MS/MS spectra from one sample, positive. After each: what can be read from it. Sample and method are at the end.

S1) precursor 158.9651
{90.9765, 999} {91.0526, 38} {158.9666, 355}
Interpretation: Probably not a sample metabolite as such: salt cluster ion, C2H2O4Na3+. A better scan would help confirm this. Confidence 0.95. Observed at 14.3 min.

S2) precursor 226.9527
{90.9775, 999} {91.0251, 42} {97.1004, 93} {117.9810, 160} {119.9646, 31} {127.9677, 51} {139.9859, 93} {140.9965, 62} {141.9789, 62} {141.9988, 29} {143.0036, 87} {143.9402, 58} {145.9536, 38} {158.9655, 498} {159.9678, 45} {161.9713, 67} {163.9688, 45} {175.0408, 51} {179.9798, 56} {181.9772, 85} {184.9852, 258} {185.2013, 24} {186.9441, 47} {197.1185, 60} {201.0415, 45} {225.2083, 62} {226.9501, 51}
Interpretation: Likely inorganic or metal-containing ion. Confidence 0.80. Observed at 14.4 min.

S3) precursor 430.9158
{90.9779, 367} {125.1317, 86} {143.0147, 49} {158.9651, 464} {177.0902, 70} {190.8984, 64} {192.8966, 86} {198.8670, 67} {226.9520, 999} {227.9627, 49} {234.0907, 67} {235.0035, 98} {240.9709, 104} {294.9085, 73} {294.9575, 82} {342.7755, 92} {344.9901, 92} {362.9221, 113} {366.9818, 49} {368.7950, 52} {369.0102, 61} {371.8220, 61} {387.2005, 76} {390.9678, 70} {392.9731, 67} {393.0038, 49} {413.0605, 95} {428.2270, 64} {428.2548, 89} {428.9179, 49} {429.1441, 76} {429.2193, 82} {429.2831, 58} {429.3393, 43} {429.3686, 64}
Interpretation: Likely inorganic or metal-containing ion. A better scan would help confirm this. Confidence 0.74. Observed at 14.5 min.

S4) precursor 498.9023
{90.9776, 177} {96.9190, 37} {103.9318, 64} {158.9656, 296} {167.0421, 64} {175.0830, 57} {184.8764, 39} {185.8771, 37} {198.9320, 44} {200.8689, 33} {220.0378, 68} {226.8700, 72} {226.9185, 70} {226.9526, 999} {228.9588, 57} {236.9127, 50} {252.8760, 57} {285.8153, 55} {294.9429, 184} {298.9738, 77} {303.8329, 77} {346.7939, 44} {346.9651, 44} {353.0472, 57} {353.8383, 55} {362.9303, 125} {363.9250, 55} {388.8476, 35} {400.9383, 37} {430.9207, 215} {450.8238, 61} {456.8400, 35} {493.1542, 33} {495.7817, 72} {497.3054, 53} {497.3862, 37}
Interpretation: Likely inorganic or metal-containing ion. A better scan would help confirm this. Confidence 0.75. Observed at 14.5 min.

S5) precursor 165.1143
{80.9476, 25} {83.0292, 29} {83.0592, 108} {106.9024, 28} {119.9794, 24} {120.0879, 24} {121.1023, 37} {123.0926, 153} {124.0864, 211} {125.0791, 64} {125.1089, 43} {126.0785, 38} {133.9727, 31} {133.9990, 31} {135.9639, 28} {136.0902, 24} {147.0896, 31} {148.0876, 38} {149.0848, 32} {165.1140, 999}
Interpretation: The ion is C8H13N4+. A better scan would help confirm this. Observed at 14.6 min.

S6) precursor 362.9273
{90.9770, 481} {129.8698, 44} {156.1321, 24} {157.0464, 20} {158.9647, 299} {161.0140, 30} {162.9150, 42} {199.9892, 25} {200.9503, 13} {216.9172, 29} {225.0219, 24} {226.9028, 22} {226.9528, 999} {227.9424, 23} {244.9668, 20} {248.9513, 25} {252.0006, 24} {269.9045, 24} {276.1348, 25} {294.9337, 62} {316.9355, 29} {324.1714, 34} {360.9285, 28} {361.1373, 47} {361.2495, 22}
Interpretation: Likely inorganic or metal-containing ion. Confidence 0.80. Observed at 14.6 min.

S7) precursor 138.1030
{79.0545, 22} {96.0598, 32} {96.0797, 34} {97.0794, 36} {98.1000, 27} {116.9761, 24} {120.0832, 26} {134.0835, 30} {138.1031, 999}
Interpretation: The ion is C7H12N3+. A better scan would help confirm this. Observed at 14.6 min.

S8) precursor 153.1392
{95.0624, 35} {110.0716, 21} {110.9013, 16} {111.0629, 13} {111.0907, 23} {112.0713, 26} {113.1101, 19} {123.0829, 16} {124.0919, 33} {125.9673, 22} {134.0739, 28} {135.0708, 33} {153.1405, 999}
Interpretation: The ion is C9H17N2+. A better scan would help confirm this. Observed at 14.6 min.

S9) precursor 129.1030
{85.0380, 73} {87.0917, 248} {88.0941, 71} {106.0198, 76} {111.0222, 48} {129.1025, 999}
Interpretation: Tentative composition C6H13N2O+. Observed at 14.6 min.

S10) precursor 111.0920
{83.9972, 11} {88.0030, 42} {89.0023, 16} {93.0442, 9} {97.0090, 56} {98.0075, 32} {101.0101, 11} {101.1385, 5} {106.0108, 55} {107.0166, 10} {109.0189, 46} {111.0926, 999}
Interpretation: Tentative composition C6H11N2+. A better scan would help confirm this. Observed at 14.6 min.

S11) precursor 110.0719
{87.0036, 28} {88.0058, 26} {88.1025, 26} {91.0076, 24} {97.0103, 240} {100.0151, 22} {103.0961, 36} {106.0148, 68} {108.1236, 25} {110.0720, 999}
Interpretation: Tentative composition C5H8N3+. Observed at 14.6 min.

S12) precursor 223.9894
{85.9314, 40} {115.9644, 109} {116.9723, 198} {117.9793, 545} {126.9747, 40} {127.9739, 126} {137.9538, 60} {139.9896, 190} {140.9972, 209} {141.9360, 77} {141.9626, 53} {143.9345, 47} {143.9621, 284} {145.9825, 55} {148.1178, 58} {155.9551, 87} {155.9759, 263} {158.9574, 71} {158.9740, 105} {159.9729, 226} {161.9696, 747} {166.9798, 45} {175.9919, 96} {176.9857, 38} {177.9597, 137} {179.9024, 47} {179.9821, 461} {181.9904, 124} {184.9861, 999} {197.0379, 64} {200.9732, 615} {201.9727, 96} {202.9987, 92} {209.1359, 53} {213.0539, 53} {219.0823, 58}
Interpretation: Likely inorganic or metal-containing ion. Confidence 0.80. Observed at 14.7 min.

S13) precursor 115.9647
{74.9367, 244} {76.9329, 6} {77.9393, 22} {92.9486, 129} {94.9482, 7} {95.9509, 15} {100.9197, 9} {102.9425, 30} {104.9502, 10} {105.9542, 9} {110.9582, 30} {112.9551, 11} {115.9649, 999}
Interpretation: Likely inorganic or metal-containing ion. Confidence 0.80. Observed at 14.7 min.

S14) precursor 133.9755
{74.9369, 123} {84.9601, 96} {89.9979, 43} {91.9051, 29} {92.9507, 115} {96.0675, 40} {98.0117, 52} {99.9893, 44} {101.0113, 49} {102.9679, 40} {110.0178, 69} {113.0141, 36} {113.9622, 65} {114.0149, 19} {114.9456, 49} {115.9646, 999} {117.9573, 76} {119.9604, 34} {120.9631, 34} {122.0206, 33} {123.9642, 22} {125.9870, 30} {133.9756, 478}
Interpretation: Likely inorganic or metal-containing ion. Confidence 0.80. Observed at 14.7 min.

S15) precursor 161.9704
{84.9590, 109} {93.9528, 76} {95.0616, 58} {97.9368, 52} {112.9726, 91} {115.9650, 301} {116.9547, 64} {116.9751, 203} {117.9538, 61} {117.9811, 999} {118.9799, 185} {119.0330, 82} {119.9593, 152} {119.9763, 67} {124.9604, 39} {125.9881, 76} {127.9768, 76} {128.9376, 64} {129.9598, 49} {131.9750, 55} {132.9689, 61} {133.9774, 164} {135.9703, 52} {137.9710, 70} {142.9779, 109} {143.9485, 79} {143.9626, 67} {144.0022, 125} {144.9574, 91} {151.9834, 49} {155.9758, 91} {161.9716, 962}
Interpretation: Likely inorganic or metal-containing ion. A better scan would help confirm this. Confidence 0.77. Observed at 14.7 min.

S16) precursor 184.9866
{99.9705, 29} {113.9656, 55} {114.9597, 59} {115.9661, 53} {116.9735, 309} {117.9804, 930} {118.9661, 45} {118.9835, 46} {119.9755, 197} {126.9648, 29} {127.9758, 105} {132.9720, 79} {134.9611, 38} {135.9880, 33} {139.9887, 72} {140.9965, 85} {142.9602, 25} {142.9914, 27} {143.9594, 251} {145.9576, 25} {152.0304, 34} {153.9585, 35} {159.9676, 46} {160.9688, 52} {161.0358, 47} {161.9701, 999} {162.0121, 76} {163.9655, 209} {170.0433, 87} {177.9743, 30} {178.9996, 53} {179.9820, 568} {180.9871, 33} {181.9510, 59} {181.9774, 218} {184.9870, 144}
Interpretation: Likely inorganic or metal-containing ion. Confidence 0.80. Observed at 14.7 min.

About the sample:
Source: Citrus sinensis
Instrument: maXis 4G
Preparation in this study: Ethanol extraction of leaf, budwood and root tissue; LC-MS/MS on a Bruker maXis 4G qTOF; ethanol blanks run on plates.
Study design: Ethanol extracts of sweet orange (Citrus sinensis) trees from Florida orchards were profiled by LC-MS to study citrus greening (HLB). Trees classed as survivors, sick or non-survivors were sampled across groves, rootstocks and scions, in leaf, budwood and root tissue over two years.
Run details: extract: ethanol; setting: orchard grove; strain: Hamlin scion; genotype: rootstock Swingle; health: Sick; material: Roots; disease rating: 3.5
Data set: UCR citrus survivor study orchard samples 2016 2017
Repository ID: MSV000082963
